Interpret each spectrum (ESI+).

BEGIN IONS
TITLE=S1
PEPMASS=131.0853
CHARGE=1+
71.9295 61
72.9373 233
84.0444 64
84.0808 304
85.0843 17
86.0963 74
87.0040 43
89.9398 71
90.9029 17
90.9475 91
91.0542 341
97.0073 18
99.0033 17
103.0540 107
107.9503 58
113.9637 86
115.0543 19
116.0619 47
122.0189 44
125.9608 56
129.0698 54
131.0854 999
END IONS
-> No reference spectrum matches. Formula: undetermined. Mass differences fit C2H4 to 103.0540. Low-mass fragments fit 129.0698 C10H9+, 115.0543 C9H7+, 103.0540 C8H7+, 91.0542 C7H7+. Elutes at 224 s.

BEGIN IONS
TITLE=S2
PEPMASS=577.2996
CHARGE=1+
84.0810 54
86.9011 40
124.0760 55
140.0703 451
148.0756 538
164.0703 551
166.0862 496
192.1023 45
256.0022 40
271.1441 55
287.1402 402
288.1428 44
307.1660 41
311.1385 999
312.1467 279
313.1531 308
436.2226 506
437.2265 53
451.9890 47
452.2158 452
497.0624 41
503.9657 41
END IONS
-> Best ion formula, uncertain: C32H41N4O6+. Elutes at 224 s.
Assigned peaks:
  m/z 84.0810 C5H10N+
  m/z 124.0760 C7H10NO+
  m/z 140.0703 C7H10NO2+
  m/z 148.0756 C9H10NO+
  m/z 164.0703 C9H10NO2+
  m/z 166.0862 C9H12NO2+
  m/z 192.1023 C11H14NO2+
  m/z 271.1441 C16H19N2O2+
  m/z 287.1402 C16H19N2O3+
  m/z 307.1660 C16H23N2O4+
  m/z 311.1385 C18H19N2O3+
  m/z 312.1467 C18H20N2O3+•
  m/z 313.1531 C18H21N2O3+
  m/z 436.2226 C25H30N3O4+
  m/z 452.2158 C25H30N3O5+

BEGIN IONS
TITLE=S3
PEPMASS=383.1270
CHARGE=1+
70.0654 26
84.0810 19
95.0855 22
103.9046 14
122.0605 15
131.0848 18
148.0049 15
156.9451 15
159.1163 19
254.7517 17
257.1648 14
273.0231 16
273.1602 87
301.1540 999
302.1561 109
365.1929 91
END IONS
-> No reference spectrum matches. Candidate ion formulas, none certain: C17H23N2O6S+ (64% of fragment height). Elutes at 224 s.

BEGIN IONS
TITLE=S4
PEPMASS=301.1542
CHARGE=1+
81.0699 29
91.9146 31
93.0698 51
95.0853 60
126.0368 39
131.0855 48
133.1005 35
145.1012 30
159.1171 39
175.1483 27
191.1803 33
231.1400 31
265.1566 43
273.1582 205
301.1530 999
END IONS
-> Best ion formula, uncertain: C17H21N2O3+. Elutes at 224 s.

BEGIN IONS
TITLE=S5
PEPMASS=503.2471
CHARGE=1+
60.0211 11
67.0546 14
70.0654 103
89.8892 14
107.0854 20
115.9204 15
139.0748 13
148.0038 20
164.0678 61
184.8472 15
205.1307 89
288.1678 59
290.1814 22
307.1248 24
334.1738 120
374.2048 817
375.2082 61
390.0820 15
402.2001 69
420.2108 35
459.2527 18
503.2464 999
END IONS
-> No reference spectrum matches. Formula: undetermined. Mass differences fit C5H7NO3 to 374.2048. Low-mass fragments fit 70.0654 C4H8N+. Elutes at 225 s.

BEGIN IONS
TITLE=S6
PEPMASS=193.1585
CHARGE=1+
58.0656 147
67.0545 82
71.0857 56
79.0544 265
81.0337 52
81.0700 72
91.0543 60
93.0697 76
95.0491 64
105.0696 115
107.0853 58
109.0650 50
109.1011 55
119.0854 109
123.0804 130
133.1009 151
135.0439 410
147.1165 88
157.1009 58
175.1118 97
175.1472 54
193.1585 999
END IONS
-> Composition C13H21O+; not identified further. Elutes at 226 s.
Assigned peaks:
  m/z 67.0545 C5H7+
  m/z 71.0857 C5H11+
  m/z 79.0544 C6H7+
  m/z 81.0337 C5H5O+
  m/z 81.0700 C6H9+
  m/z 91.0543 C7H7+
  m/z 93.0697 C7H9+
  m/z 95.0491 C6H7O+
  m/z 105.0696 C8H9+
  m/z 107.0853 C8H11+
  m/z 109.0650 C7H9O+
  m/z 109.1011 C8H13+
  m/z 119.0854 C9H11+
  m/z 123.0804 C8H11O+
  m/z 133.1009 C10H13+
  m/z 147.1165 C11H15+
  m/z 175.1472 C13H19+
  m/z 193.1585 C13H21O+ precursor

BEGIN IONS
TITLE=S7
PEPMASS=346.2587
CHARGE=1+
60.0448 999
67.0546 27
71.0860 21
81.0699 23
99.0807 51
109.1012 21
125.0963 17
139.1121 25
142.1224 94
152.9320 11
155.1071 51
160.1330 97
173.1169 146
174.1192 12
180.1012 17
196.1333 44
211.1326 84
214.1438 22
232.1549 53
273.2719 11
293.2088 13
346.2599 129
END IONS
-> Likely formula C18H35NO5 ([M+H]+, ion C18H36NO5+). This scan alone may not settle the call. Elutes at 226 s.
Assigned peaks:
  m/z 60.0448 C2H6NO+
  m/z 99.0807 C6H11O+
  m/z 142.1224 C8H16NO+
  m/z 155.1071 C9H15O2+
  m/z 160.1330 C8H18NO2+
  m/z 173.1169 C9H17O3+
  m/z 232.1549 C11H22NO4+
  m/z 346.2599 C18H36NO5+ precursor

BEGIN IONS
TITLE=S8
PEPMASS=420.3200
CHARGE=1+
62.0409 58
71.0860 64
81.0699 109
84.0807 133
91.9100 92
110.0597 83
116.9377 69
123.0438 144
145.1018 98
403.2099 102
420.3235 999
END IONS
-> Best ion formula, uncertain: C24H42N3O3+. This scan alone may not settle the call. Elutes at 226 s.
Assigned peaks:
  m/z 71.0860 C5H11+
  m/z 81.0699 C6H9+
  m/z 84.0807 C5H10N+
  m/z 110.0597 C6H8NO+
  m/z 123.0438 C7H7O2+
  m/z 145.1018 C11H13+
  m/z 420.3235 C24H42N3O3+ precursor

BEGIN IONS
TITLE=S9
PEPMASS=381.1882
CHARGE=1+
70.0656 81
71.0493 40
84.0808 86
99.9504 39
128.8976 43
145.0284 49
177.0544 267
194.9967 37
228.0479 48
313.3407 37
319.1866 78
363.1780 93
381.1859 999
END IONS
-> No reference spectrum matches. Formula: undetermined. Mass differences fit H2O to 363.1780. Low-mass fragments fit 84.0808 C5H10N+, 71.0493 C4H7O+, 70.0656 C4H8N+. Elutes at 227 s.

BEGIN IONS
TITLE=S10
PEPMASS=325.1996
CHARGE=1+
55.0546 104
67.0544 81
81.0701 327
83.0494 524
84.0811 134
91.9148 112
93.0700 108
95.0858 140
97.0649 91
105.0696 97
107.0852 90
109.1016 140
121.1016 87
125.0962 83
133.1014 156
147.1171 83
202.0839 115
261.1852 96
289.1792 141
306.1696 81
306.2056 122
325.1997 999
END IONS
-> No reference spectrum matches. Formula: undetermined. Mass differences fit 2 H2O to 289.1792. Low-mass fragments fit 147.1171 C11H15+, 133.1014 C10H13+, 125.0962 C8H13O+, 121.1016 C9H13+, 109.1016 C8H13+, 107.0852 C8H11+, 105.0696 C8H9+, 97.0649 C6H9O+, 95.0858 C7H11+, 93.0700 C7H9+, 84.0811 C5H10N+, 83.0494 C5H7O+, 81.0701 C6H9+, 67.0544 C5H7+, 55.0546 C4H7+. Elutes at 227 s.

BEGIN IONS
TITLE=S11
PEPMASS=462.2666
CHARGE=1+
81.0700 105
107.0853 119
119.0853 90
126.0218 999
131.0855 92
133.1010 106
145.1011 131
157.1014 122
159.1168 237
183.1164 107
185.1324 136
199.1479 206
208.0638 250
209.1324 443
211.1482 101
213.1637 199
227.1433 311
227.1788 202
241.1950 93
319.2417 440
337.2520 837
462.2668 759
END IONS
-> Best ion formula, uncertain: C26H40NO4S+. Elutes at 228 s.
Assigned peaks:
  m/z 81.0700 C6H9+
  m/z 107.0853 C8H11+
  m/z 119.0853 C9H11+
  m/z 126.0218 C2H8NO3S+
  m/z 131.0855 C10H11+
  m/z 133.1010 C10H13+
  m/z 145.1011 C11H13+
  m/z 157.1014 C12H13+
  m/z 159.1168 C12H15+
  m/z 183.1164 C14H15+
  m/z 185.1324 C14H17+
  m/z 199.1479 C15H19+
  m/z 208.0638 C7H14NO4S+
  m/z 209.1324 C16H17+
  m/z 211.1482 C16H19+
  m/z 213.1637 C16H21+
  m/z 227.1433 C16H19O+
  m/z 227.1788 C17H23+
  m/z 241.1950 C18H25+
  m/z 319.2417 C24H31+
  m/z 337.2520 C24H33O+
  m/z 462.2668 C26H40NO4S+ precursor

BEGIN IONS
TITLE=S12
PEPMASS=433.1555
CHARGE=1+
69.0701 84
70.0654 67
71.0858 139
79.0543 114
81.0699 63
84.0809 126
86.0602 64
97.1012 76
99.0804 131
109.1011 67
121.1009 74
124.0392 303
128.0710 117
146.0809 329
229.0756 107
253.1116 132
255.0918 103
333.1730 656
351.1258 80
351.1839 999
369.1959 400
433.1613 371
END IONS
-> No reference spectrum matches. Formula: undetermined. Low-mass fragments fit 146.0809 C6H12NO3+, 128.0710 C6H10NO2+, 124.0392 C6H6NO2+, 121.1009 C9H13+, 109.1011 C8H13+, 99.0804 C6H11O+, 97.1012 C7H13+, 86.0602 C4H8NO+, 84.0809 C5H10N+, 81.0699 C6H9+, 79.0543 C6H7+, 71.0858 C5H11+, 70.0654 C4H8N+, 69.0701 C5H9+. Elutes at 230 s.

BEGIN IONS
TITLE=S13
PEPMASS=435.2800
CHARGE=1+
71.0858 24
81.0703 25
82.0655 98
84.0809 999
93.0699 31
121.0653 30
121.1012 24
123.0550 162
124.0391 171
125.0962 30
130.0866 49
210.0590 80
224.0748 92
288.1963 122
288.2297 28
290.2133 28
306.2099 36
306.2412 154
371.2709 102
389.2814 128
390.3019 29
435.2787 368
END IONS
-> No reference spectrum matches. Formula: undetermined. Low-mass fragments fit 124.0391 C6H6NO2+, 84.0809 C5H10N+, 82.0655 C5H8N+. Elutes at 230 s.

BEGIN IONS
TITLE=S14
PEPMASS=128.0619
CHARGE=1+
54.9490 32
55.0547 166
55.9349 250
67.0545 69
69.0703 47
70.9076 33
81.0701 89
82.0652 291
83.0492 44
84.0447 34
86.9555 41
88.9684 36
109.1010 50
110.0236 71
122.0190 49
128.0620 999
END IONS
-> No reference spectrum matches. Formula: undetermined. Elutes at 231 s.

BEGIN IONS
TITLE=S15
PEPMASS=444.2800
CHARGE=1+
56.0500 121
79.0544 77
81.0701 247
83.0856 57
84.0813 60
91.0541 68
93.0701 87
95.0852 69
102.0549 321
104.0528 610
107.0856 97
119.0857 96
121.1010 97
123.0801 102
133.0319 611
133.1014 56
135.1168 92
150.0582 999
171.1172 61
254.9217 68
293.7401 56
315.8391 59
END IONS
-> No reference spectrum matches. Formula: undetermined. Low-mass fragments fit 171.1172 C13H15+, 135.1168 C10H15+, 133.1014 C10H13+, 121.1010 C9H13+, 119.0857 C9H11+, 107.0856 C8H11+, 102.0549 C4H8NO2+, 95.0852 C7H11+, 93.0701 C7H9+, 91.0541 C7H7+, 84.0813 C5H10N+, 83.0856 C6H11+, 81.0701 C6H9+, 79.0544 C6H7+, 56.0500 C3H6N+. Elutes at 231 s.

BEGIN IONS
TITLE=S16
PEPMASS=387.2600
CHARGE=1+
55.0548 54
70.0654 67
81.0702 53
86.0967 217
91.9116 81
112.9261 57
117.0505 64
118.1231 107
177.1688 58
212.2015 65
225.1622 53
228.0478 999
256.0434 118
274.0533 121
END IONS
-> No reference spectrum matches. Formula: undetermined. Low-mass fragments fit 118.1231 C6H16NO+, 86.0967 C5H12N+, 81.0702 C6H9+, 70.0654 C4H8N+, 55.0548 C4H7+. Elutes at 232 s.

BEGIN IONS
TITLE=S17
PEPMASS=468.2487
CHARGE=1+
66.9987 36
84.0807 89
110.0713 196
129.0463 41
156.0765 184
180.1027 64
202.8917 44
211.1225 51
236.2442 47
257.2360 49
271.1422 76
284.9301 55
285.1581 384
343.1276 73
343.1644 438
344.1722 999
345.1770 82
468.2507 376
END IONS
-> Best ion formula, uncertain: C26H34N3O5+. The call may need more than this one scan. Elutes at 232 s.
Assigned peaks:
  m/z 84.0807 C5H10N+
  m/z 110.0713 C5H8N3+
  m/z 156.0765 C6H10N3O2+
  m/z 180.1027 C10H14NO2+
  m/z 211.1225 C14H15N2+
  m/z 285.1581 C14H23NO5+•
  m/z 343.1276 C18H19N2O5+
  m/z 343.1644 C19H23N2O4+
  m/z 344.1722 C19H24N2O4+•
  m/z 468.2507 C26H34N3O5+ precursor

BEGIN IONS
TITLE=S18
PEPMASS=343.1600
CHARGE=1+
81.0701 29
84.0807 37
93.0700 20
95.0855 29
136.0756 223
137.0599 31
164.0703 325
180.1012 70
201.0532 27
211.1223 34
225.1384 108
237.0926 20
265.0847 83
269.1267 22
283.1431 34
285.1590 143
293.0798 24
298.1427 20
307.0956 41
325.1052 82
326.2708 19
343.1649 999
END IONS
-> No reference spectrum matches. Formula: undetermined. Low-mass fragments fit 137.0599 C8H9O2+, 136.0756 C8H10NO+, 95.0855 C7H11+, 93.0700 C7H9+, 84.0807 C5H10N+, 81.0701 C6H9+. Elutes at 232 s.

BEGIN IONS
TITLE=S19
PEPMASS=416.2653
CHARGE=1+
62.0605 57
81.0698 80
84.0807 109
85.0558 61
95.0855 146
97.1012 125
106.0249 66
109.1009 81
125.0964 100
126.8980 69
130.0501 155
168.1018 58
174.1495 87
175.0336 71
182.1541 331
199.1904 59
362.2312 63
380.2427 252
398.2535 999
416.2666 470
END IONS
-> Best ion formula, uncertain: C21H38NO7+. Elutes at 236 s.
Assigned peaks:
  m/z 62.0605 C2H8NO+
  m/z 81.0698 C6H9+
  m/z 84.0807 C5H10N+
  m/z 95.0855 C7H11+
  m/z 97.1012 C7H13+
  m/z 109.1009 C8H13+
  m/z 125.0964 C8H13O+
  m/z 130.0501 C5H8NO3+
  m/z 168.1018 C9H14NO2+
  m/z 174.1495 C9H20NO2+
  m/z 182.1541 C11H20NO+
  m/z 362.2312 C21H32NO4+
  m/z 380.2427 C21H34NO5+
  m/z 398.2535 C21H36NO6+
  m/z 416.2666 C21H38NO7+ precursor

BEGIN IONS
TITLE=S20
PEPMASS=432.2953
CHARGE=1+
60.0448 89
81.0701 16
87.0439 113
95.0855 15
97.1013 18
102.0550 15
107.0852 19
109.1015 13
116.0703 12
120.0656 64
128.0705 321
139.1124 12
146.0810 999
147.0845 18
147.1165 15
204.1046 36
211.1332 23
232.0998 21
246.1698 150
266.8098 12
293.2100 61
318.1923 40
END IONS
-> Best ion formula, uncertain: C22H42NO7+. This scan alone may not settle the call. Elutes at 237 s.
Assigned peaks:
  m/z 60.0448 C2H6NO+
  m/z 87.0439 C4H7O2+
  m/z 120.0656 C4H10NO3+
  m/z 128.0705 C6H10NO2+
  m/z 146.0810 C6H12NO3+
  m/z 246.1698 C12H24NO4+
  m/z 318.1923 C15H28NO6+

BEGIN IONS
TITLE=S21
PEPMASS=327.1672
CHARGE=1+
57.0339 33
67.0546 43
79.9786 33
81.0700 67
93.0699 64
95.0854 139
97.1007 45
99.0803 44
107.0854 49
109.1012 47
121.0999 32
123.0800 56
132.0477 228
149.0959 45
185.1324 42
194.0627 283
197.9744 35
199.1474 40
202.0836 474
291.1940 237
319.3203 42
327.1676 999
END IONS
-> Best ion formula, uncertain: C17H24N2NaO3+. This scan alone may not settle the call. Elutes at 237 s.
Assigned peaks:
  m/z 57.0339 C3H5O+
  m/z 67.0546 C5H7+
  m/z 81.0700 C6H9+
  m/z 93.0699 C7H9+
  m/z 95.0854 C7H11+
  m/z 97.1007 C7H13+
  m/z 99.0803 C6H11O+
  m/z 107.0854 C8H11+
  m/z 109.1012 C8H13+
  m/z 123.0800 C8H11O+
  m/z 149.0959 C10H13O+
  m/z 185.1324 C14H17+
  m/z 199.1474 C15H19+
  m/z 202.0836 C10H13NNaO2+
  m/z 327.1676 C17H24N2NaO3+ precursor

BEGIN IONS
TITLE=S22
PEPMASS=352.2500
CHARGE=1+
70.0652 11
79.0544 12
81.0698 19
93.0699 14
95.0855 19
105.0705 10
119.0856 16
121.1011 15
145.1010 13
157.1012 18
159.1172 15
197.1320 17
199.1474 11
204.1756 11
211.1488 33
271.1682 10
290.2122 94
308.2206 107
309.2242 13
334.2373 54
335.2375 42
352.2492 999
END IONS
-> Best ion formula, uncertain: C20H34NO4+. Elutes at 237 s.
Assigned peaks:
  m/z 70.0652 C4H8N+
  m/z 79.0544 C6H7+
  m/z 81.0698 C6H9+
  m/z 93.0699 C7H9+
  m/z 95.0855 C7H11+
  m/z 105.0705 C8H9+
  m/z 119.0856 C9H11+
  m/z 121.1011 C9H13+
  m/z 145.1010 C11H13+
  m/z 157.1012 C12H13+
  m/z 159.1172 C12H15+
  m/z 271.1682 C18H23O2+
  m/z 290.2122 C18H28NO2+
  m/z 308.2206 C18H30NO3+
  m/z 334.2373 C20H32NO3+
  m/z 352.2492 C20H34NO4+ precursor

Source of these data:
Organism: Mus musculus
Acquired on: Q Exactive
Preparation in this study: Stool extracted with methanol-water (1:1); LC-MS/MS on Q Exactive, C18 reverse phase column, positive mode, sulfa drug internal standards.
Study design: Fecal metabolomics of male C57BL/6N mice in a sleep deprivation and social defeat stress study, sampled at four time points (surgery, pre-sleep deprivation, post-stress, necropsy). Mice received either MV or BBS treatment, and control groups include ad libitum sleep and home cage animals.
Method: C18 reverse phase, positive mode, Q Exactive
Sleep: sleep deprivation
Latitude and longitude as deposited: 42.06 N, 87.67 W
Time: post stress
Extract: methanol-water (1:1)
Treatment: BBS (control)
Strain: C57BL/6N
Material: stool
Study: ONR Primary - Stool
